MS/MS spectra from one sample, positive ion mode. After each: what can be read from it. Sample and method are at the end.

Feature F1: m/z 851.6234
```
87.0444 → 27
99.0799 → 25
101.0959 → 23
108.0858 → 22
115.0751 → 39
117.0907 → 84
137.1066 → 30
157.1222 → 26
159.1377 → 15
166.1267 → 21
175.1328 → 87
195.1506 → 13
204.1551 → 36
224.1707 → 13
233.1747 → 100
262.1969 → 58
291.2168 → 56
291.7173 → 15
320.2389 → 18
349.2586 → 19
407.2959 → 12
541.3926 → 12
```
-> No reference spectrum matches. No confident formula. Small ions: 137.1066 C8H13N2+, 87.0444 C4H7O2+. It comes off at 9.2 min.

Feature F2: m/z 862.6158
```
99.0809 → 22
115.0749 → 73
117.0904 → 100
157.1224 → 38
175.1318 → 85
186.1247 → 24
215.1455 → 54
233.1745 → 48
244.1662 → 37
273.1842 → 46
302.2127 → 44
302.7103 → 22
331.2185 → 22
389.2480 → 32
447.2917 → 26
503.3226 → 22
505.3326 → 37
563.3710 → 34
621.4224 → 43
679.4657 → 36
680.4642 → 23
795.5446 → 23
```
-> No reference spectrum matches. No confident formula. Small ions: 157.1224 C9H17O2+, 99.0809 C6H11O+. It comes off at 9.1 min.

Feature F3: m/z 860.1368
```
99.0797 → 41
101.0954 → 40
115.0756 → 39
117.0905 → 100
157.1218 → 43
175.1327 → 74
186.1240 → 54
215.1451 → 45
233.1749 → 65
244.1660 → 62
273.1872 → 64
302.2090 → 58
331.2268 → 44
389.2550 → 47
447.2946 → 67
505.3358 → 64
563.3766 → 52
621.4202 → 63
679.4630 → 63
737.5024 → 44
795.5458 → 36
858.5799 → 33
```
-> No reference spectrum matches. No confident formula. Small ions: 115.0756 C6H11O2+. It comes off at 9.1 min.

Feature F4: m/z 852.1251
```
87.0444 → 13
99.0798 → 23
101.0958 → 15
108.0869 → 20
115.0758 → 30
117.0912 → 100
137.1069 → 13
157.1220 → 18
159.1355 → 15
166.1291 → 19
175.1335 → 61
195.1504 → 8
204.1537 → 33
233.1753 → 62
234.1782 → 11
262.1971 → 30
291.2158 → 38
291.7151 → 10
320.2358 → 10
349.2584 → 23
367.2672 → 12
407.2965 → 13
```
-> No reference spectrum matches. No confident formula. Small ions: 137.1069 C8H13N2+, 117.0912 C6H13O2+, 115.0758 C6H11O2+, 87.0444 C4H7O2+. It comes off at 9.1 min.

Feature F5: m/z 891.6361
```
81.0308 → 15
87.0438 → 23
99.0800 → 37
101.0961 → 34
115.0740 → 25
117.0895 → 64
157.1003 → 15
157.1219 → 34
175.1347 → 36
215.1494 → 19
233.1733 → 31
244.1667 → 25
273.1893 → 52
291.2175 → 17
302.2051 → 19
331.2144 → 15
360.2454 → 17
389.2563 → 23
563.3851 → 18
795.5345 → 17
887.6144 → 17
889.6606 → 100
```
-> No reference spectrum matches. No confident formula. Small ions: 157.1003 C12H13+, 87.0438 C4H7O2+. It comes off at 9.2 min.

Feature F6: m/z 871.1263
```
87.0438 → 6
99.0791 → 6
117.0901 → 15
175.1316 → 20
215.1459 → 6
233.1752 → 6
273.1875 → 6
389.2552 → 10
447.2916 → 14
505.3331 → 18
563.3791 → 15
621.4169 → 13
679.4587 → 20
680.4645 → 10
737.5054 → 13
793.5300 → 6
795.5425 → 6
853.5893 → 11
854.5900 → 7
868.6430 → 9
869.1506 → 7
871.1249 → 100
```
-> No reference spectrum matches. No confident formula. Small ions: 87.0438 C4H7O2+. It comes off at 9.1 min.

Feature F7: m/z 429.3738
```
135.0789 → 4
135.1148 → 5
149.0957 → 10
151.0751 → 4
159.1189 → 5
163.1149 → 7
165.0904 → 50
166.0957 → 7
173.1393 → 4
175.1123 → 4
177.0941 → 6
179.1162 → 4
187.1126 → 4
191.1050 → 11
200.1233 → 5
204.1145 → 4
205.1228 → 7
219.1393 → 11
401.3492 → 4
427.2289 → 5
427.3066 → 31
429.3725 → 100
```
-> The ion is C29H49O2+. It comes off at 9.1 min.

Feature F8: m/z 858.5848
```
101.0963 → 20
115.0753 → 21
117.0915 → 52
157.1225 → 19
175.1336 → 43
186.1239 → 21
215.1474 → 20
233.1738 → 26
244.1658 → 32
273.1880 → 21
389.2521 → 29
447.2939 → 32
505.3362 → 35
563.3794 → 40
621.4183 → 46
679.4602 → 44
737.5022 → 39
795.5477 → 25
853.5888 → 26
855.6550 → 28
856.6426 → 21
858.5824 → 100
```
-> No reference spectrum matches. No confident formula. Small ions: 157.1225 C9H17O2+, 117.0915 C6H13O2+, 101.0963 C6H13O+. It comes off at 9.2 min.

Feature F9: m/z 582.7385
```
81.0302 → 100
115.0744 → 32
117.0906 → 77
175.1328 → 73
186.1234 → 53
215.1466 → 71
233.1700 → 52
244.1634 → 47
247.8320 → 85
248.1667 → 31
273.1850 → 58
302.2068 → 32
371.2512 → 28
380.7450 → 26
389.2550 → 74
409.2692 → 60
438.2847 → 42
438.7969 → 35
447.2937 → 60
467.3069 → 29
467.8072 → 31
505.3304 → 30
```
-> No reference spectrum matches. No confident formula. It comes off at 9.1 min.

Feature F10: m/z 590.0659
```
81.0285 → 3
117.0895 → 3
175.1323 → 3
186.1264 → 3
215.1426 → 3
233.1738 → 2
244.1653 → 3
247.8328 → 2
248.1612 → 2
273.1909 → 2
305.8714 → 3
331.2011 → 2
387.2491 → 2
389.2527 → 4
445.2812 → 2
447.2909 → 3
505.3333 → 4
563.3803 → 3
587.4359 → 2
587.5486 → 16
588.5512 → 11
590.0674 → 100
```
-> Likely inorganic or metal-containing ion. This scan alone may not settle the call. It comes off at 9.1 min.

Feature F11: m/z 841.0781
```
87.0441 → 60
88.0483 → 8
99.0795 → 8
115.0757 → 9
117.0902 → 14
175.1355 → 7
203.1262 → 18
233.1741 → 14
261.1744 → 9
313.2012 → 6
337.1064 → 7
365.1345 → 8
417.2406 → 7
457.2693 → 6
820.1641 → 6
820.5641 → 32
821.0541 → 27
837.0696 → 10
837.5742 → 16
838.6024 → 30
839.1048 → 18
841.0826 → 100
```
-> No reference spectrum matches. No confident formula. Small ions: 115.0757 C6H11O2+, 87.0441 C4H7O2+. It comes off at 9.2 min.

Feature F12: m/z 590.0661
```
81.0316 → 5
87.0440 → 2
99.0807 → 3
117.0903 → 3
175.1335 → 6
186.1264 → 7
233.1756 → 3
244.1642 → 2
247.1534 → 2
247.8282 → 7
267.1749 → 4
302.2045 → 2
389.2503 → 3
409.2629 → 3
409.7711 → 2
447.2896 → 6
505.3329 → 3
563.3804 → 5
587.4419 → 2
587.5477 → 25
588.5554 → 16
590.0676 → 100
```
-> Likely inorganic or metal-containing ion. This scan alone may not settle the call. It comes off at 9.1 min.

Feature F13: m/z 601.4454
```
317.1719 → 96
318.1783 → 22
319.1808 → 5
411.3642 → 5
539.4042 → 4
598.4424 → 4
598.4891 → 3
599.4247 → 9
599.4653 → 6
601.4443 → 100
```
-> Best ion formula, uncertain: C37H61O6+. This scan alone may not settle the call. It comes off at 9.1 min.

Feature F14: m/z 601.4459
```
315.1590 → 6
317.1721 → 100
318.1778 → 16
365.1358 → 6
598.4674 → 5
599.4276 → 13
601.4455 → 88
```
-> Best ion formula, uncertain: C37H61O6+. This scan alone may not settle the call. It comes off at 9.1 min.

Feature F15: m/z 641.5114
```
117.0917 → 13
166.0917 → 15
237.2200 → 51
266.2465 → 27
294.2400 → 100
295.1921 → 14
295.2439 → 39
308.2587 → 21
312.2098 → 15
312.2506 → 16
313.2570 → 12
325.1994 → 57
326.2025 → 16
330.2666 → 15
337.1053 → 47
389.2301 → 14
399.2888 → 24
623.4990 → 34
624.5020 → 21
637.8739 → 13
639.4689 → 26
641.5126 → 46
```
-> The ion is C36H69N2O7+. This scan alone may not settle the call. It comes off at 9.2 min.

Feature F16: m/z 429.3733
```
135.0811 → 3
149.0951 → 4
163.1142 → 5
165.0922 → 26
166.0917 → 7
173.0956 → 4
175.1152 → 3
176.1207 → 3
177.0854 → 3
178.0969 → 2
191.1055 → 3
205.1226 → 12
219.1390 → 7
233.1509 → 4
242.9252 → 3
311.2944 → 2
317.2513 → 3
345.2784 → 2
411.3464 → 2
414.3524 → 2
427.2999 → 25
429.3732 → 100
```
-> The ion is C29H49O2+. It comes off at 9.1 min.

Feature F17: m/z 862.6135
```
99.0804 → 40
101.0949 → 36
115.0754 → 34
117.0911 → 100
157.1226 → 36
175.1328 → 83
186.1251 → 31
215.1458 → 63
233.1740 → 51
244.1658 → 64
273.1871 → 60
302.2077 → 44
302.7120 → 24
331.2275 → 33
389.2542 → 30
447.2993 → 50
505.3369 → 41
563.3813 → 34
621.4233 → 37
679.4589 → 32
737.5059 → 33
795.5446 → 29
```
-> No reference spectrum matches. No confident formula. Small ions: 157.1226 C9H17O2+, 117.0911 C6H13O2+, 115.0754 C6H11O2+. It comes off at 9.1 min.

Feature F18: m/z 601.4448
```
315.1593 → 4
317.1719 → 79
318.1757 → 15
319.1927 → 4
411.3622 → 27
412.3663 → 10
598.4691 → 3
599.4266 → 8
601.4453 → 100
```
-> Best ion formula, uncertain: C37H61O6+. This scan alone may not settle the call. It comes off at 9.2 min.

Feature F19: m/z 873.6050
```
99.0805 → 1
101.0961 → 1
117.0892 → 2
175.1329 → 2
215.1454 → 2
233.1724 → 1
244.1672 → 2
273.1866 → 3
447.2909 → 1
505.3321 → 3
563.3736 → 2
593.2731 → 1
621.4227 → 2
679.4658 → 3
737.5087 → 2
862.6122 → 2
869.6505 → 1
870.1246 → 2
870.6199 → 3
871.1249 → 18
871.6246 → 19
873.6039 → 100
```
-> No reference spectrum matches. No confident formula. Small ions: 101.0961 C6H13O+, 99.0805 C6H11O+. It comes off at 9.1 min.

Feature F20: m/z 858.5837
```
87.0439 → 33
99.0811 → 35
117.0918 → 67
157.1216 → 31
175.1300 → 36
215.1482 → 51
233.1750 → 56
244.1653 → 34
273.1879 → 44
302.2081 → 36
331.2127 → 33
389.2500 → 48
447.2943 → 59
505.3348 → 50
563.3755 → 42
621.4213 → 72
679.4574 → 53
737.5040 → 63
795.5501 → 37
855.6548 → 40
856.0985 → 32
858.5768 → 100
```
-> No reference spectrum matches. No confident formula. Small ions: 117.0918 C6H13O2+, 99.0811 C6H11O+, 87.0439 C4H7O2+. It comes off at 9.2 min.

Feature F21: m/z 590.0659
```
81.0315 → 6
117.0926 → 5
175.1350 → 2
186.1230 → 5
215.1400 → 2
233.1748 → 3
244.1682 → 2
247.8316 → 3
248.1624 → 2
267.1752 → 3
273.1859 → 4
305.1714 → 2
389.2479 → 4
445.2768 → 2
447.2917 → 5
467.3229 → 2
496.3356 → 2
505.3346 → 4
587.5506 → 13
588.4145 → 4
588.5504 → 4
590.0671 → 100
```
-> Likely inorganic or metal-containing ion. This scan alone may not settle the call. It comes off at 9.2 min.

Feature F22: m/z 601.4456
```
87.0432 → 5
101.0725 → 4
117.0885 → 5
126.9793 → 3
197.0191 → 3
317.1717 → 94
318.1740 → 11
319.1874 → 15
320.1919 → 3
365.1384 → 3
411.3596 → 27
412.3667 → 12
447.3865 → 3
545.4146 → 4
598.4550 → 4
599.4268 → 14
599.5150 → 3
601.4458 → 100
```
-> Best ion formula, uncertain: C37H61O6+. This scan alone may not settle the call. It comes off at 9.2 min.

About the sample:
Organism or sample type: Homo sapiens
MS platform: maXis
Study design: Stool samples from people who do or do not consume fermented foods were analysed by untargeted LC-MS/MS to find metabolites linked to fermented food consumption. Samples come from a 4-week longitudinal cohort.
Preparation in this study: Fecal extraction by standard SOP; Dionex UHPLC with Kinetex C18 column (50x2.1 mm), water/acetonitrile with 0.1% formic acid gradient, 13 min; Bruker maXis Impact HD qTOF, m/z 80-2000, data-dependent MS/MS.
Material: feces
Study: Danone fermentation study
